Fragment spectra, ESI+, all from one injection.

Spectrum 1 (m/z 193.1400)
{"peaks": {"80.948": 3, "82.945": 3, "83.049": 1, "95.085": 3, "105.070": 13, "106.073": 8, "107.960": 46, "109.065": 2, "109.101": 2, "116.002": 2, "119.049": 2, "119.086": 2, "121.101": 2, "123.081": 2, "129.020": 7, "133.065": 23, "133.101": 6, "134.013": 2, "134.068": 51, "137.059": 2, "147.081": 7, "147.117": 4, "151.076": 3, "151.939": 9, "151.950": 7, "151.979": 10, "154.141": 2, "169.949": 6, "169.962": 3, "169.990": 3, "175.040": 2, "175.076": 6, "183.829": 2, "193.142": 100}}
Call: Formula: undetermined. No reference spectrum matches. It comes off at 0.7 min.

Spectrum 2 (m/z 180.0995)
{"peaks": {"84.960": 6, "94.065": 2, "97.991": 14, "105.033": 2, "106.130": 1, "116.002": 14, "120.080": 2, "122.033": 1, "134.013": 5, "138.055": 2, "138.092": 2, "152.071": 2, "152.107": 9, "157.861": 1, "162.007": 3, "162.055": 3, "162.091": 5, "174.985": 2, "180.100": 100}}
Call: Low-mass fragments fit 138.092 C8H12NO+, 120.080 C8H10N+. Formula: undetermined. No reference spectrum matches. It comes off at 3.1 min.

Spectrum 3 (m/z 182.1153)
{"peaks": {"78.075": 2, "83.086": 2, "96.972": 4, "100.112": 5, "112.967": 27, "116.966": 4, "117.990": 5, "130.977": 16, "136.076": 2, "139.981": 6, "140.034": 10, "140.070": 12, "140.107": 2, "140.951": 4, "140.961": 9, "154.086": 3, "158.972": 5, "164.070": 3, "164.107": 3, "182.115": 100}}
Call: Composition C8H17NNaO2+; not identified further. Another ion of the same compound would help confirm this. It comes off at 3.1 min.

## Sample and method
Source given for the study: environmental samples
Acquired on: Q Exactive
Extract: solid-phase extraction (PPL)
Material: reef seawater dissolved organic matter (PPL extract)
Setting: coral reef, Moorea
Title: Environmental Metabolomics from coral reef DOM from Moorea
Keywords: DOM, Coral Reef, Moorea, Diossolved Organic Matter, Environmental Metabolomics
